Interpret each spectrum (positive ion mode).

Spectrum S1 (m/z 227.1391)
84.0443 7 C4H6NO+
86.0601 19 C4H8NO+
86.0963 8 C5H12N+
95.0858 8 C7H11+
96.0444 7 C5H6NO+
100.1120 10 C6H14N+
113.0346 7 C4H5N2O2+
117.9598 5
126.0550 38 C6H8NO2+
141.1022 54 C7H13N2O+ loss of C4H6O2
151.1121 16 C10H15O+ loss of CH4N2O2
163.9655 7
169.0971 35 C8H13N2O2+ loss of C3H6O
186.0766 8
210.1491 18
211.1078 100 C10H15N2O3+ loss of CH4
211.1286 7
227.1386 34 precursor
-> Best ion formula, uncertain: C11H19N2O3+. Likely class: Carboxylic acids and derivatives. Eluted at 0.8 min.

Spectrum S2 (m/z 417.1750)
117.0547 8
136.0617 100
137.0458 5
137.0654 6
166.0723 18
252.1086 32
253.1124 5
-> By mass alone: 166.0723 C6H8N5O+, 136.0617 C5H6N5+, 117.0547 C5H9O3+. Eluted at 2.6 min.

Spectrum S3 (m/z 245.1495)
86.0603 11 C4H8NO+
86.0965 49 C5H12N+
132.0654 100 C5H10NO3+
133.0691 7
221.1484 4
245.1469 8 precursor
-> Likely CC(C)CC(N)C(=O)N1CC(O)CC1C(=O)O or a close isomer (C11H20N2O4, [M+H]+). Likely class: Carboxylic acids and derivatives. Eluted at 5.1 min.
Structure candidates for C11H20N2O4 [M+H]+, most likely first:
- CC(C)CC(N)C(=O)N1CC(O)CC1C(=O)O, p=0.70
- isoleucyl-hydroxyproline, CCC(C)C(N)C(=O)N1CC(O)CC1C(=O)O, p=0.13
- something else, p=0.17

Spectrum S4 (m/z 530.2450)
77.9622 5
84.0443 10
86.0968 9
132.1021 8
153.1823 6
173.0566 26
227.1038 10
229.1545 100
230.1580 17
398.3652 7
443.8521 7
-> By mass alone: 132.1021 C6H14NO2+, 86.0968 C5H12N+, 84.0443 C4H6NO+. Formula candidates: C26H41KN3O4S+ (score 0.09, explains 75%). Eluted at 5.7 min.

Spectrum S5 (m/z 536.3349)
86.0967 20 C5H12N+
104.1070 74 C5H14NO+
184.0731 100 C5H15NO4P+
185.0762 5
215.2646 4
269.7250 4
282.2778 6
299.0586 5
324.0373 4
518.3250 19 C26H49NO7P+ loss of H2O
519.3253 6
536.3392 6 precursor
-> A weak lead: LPC 18:2;O, C26H50NO8P, [M+H]+. Eluted at 5.2 min.

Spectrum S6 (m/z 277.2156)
79.0545 23 C6H7+
81.0700 29 C6H9+
93.0700 27 C7H9+
95.0856 17 C7H11+
99.0805 14 C6H11O+
105.0700 17 C8H9+
107.0856 38 C8H11+
109.1012 8 C8H13+
121.0648 25 C8H9O+
121.1010 27 C9H13+
133.1013 8 C10H13+
135.1168 35 C10H15+
149.1326 17 C11H17+
163.1123 14 C11H15O+
180.1020 24
259.2056 18 C18H27O+ loss of H2O
260.0584 44
277.2155 100 precursor
-> Ion formula C18H29O2+; adduct and structure open. Eluted at 0.5 min.

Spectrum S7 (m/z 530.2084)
84.0445 16 C4H6NO+
122.9248 12
126.0550 100 C6H8NO2+
127.0587 5
138.0549 31 C7H8NO2+
144.0656 39 C6H10NO3+
168.0661 6 C8H10NO3+
186.0761 39 C8H12NO4+
204.0866 99 C8H14NO5+
205.0900 7
-> C20H36NO15+; most likely C20H35NO15 as [M+H]+. No structure assigned. Likely class: Organooxygen compounds. Eluted at 4.7 min.
Structure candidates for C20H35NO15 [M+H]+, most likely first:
- Glycan A-Trisaccharide, CC(=O)NC1C(OC2C(O)C(CO)OC(O)C2OC2OC(C)C(O)C(O)C2O)OC(CO)C(O)C1O, p=0.21
- globo-H, CC(=O)NC1C(O)OC(CO)C(O)C1OC1OC(CO)C(O)C(O)C1OC1OC(C)C(O)C(O)C1O, p=0.10
- Glycan Le-X Trisaccharide, CC(=O)NC1C(O)OC(CO)C(OC2OC(CO)C(O)C(O)C2O)C1OC1OC(C)C(O)C(O)C1O, p=0.05
- Glycan Le-A Trisaccharide, CC(=O)NC1C(O)OC(CO)C(OC2OC(C)C(O)C(O)C2O)C1OC1OC(CO)C(O)C(O)C1O, p=0.04
- something else, p=0.60

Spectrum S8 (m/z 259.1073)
86.0965 7
113.0352 6 C4H5N2O2+
117.0544 5 C5H9O3+
121.0649 4 C8H9O+
127.0501 42 C5H7N2O2+
170.0601 100 C11H8NO+ loss of C3H7NO2
171.0631 14
-> Best ion formula, uncertain: C14H15N2O3+. Eluted at 0.8 min.
Structure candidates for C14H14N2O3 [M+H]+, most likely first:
- CC(NC(=O)C=Cc1c[nH]c2ccccc12)C(=O)O (in silico), p=0.12
- CC(NC(=O)C=Cc1cc2ccccc2[nH]1)C(=O)O (in silico), p=0.06
- something else, p=0.82

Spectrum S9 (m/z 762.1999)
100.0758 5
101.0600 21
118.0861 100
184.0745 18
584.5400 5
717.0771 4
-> By mass alone: 118.0861 C5H12NO2+, 101.0600 C5H9O2+, 100.0758 C5H10NO+. Eluted at 5.0 min.

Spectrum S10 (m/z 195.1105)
89.0598 100
90.0634 5
131.9737 10
133.0856 18
139.0757 7 C8H11O2+ loss of H5N2Na
140.0564 5
164.0570 5
168.0518 21
173.0016 4
178.1222 5
195.1092 50 precursor
-> [M+Na]+ of C8H16N2O2, probably N-(4-acetamidobutyl)acetamide, CC(=O)NCCCCNC(C)=O. Likely class: Carboxylic acids and derivatives. This ion alone may not settle the call. Eluted at 2.7 min.

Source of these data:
Species: Homo sapiens
Acquired on: Q Exactive
This injection: extract: methanol, then water/methanol 4:1; material: sputum; method: HILIC positive DDA Q Exactive; clinical group: cystic fibrosis; aspergillus reads: present; treatment: tobramycin
Study: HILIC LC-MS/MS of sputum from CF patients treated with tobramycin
Tags: Cystic fibrosis, HILIC, Sputum
Repository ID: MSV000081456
